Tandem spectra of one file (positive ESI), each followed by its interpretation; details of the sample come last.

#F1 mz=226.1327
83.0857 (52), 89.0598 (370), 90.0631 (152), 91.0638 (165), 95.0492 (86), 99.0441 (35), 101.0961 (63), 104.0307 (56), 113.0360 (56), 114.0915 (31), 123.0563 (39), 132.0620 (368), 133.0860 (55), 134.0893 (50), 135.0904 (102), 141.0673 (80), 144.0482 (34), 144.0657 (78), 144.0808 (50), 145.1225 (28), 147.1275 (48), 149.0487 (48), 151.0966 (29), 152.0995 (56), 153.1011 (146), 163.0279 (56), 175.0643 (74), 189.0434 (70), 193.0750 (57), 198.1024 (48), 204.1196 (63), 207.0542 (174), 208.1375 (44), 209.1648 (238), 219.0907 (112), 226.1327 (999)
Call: Precursor loses C2H4 to 198.1024. Low-mass fragments fit 145.1225 C8H17O2+, 144.0808 C10H10N+, 101.0961 C6H13O+, 89.0598 C4H9O2+, 83.0857 C6H11+. Often a marker: 89.0598 (polyethylene glycol unit); isomers are possible. It comes off at 5.3 min.

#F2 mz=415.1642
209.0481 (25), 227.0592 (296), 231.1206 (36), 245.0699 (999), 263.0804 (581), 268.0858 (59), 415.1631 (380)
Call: Not annotated. It comes off at 5.3 min.

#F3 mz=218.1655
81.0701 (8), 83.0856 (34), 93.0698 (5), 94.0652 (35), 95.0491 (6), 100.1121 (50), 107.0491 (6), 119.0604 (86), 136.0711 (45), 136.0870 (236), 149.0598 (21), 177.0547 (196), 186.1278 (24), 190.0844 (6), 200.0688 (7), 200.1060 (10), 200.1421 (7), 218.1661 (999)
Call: Fragments: 136.0870 C7H10N3+, 119.0604 C7H7N2+, 100.1121 C6H14N+, 94.0652 C6H8N+, 83.0856 C6H11+. Tentative composition C13H20N3+. Estimated probability 0.51. It comes off at 5.3 min.

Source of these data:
Source given for the study: environmental samples
Mass spectrometer: Q Exactive
Sample: material: aerosol filter extract
Project: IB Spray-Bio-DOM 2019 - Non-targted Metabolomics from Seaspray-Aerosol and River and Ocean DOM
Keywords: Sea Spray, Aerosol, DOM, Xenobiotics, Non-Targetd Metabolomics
